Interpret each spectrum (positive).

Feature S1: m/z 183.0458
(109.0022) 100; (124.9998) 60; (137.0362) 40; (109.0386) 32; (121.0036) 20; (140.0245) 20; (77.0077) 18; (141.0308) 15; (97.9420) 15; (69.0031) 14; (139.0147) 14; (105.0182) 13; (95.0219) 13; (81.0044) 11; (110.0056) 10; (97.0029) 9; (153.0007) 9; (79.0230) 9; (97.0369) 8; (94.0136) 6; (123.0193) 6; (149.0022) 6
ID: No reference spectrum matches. Formula: undetermined. RT 1.6 min.

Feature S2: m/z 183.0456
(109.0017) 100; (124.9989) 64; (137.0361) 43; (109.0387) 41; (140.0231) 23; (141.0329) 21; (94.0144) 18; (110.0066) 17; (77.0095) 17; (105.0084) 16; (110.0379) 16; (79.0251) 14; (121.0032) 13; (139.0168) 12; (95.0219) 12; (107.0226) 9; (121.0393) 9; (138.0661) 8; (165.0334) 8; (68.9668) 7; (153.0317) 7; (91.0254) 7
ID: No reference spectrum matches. Formula: undetermined. Fragments with one fitting formula: 138.0661 C6H8N3O+. RT 1.7 min.

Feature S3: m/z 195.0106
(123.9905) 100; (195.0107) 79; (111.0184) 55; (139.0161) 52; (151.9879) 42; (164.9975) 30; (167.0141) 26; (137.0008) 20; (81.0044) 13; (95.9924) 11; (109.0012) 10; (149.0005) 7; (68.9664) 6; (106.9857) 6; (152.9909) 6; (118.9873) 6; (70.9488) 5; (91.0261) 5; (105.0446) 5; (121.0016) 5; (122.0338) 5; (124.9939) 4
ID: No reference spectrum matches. Formula: undetermined. Neutral losses: CO to 167.0141. RT 1.8 min.

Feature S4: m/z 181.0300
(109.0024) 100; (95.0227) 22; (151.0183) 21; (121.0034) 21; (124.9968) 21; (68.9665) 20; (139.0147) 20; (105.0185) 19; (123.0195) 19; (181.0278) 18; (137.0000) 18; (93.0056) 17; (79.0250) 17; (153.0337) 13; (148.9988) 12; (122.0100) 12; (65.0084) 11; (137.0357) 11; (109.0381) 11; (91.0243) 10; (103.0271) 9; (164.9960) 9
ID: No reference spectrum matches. Formula: undetermined. Neutral losses: CO to 153.0337, CH2O to 151.0183. RT 2.0 min.

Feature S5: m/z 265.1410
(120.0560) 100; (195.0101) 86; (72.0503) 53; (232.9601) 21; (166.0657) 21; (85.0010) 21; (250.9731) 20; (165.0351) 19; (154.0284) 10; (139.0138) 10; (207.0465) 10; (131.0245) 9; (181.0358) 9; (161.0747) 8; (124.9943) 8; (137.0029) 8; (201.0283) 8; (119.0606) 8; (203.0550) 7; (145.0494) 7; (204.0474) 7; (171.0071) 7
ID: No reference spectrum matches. Formula: undetermined. Fragments with one fitting formula: 119.0606 C7H7N2+. RT 2.0 min.

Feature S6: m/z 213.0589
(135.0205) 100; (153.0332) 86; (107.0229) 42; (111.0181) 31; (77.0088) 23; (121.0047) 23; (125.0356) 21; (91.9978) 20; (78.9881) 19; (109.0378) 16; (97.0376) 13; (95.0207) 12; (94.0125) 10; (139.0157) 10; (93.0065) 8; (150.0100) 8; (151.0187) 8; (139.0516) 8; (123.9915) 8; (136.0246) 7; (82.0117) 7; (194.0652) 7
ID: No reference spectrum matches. Formula: undetermined. RT 2.0 min.

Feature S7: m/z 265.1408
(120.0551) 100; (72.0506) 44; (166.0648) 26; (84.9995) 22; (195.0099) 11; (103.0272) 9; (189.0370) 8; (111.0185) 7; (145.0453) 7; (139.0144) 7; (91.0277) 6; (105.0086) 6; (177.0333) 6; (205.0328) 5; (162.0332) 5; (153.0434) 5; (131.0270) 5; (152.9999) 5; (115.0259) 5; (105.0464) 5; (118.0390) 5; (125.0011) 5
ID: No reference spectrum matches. Formula: undetermined. Fragments with one fitting formula: 120.0551 C6H6N3+. RT 2.1 min.

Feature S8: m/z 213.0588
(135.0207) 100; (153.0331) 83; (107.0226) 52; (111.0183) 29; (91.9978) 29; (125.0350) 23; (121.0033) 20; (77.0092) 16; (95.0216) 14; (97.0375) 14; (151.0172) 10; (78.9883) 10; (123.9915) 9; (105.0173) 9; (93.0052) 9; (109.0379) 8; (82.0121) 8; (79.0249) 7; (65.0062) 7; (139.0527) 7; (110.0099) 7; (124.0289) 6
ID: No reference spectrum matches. Formula: undetermined. RT 2.1 min.

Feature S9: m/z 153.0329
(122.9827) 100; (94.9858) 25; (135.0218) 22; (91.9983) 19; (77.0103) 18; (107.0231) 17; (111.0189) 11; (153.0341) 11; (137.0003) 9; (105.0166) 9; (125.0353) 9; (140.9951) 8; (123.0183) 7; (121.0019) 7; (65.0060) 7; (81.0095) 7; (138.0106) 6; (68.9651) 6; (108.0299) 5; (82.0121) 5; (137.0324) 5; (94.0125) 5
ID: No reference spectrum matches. Formula: undetermined. Neutral losses: H2O to 135.0218. RT 2.1 min.

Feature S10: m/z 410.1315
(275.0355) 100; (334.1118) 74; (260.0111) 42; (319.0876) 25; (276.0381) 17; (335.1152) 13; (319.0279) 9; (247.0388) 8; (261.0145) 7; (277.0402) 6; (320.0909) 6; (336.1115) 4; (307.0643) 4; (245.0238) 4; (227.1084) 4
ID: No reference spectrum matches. Formula candidates: C19H25ClN3O3S+, score 0.08. RT 2.1 min.

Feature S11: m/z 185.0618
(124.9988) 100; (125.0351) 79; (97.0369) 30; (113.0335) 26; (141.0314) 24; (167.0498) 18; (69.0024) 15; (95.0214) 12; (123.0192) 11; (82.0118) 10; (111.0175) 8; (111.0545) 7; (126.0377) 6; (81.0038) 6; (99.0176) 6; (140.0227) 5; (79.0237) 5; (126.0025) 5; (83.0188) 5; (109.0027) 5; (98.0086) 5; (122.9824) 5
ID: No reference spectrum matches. Formula: undetermined. Neutral losses: H2O to 167.0498. Fragments with one fitting formula: 111.0545 C5H7N2O+. RT 2.2 min.

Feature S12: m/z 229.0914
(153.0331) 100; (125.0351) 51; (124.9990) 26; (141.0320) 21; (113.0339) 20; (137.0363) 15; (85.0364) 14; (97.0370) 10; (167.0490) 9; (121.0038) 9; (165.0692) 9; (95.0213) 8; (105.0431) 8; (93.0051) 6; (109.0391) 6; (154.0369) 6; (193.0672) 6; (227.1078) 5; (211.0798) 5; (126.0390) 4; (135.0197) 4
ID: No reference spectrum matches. Formula: undetermined. Fragments with one fitting formula: 113.0339 C4H5N2O2+, 109.0391 C5H5N2O+. RT 2.3 min.

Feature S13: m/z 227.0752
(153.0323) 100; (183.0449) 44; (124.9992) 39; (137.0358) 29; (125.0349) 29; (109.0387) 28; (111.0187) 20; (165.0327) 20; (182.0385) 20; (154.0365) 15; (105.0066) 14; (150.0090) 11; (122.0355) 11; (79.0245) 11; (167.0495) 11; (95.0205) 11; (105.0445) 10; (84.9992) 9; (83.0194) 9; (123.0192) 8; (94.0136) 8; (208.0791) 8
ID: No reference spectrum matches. Formula: undetermined. RT 2.4 min.

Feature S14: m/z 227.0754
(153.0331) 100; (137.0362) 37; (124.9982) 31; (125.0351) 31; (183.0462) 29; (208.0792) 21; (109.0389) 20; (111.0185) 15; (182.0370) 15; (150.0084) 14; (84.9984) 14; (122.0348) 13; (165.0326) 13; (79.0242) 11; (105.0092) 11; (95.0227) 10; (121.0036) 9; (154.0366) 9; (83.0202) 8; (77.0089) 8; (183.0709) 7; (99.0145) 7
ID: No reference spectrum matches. Formula: undetermined. Fragments with one fitting formula: 122.0348 C5H4N3O+, 111.0185 C4H3N2O2+, 109.0389 C5H5N2O+. RT 2.4 min.

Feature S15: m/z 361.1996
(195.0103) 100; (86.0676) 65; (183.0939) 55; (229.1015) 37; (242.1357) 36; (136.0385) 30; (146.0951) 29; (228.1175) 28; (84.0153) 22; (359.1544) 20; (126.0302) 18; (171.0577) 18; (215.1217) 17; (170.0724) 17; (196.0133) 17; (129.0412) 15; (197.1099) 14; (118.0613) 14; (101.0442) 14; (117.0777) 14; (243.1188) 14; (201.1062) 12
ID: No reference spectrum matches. Formula: undetermined. RT 2.5 min.

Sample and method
Organism or sample type: Pycnoporellus fulgens
Acquired on: impact HD
Study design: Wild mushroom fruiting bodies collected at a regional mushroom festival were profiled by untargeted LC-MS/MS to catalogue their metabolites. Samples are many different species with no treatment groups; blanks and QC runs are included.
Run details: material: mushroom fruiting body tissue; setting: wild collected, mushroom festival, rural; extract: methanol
Data set: Mount Pisgah Mushrooms 2019 Samples
Repository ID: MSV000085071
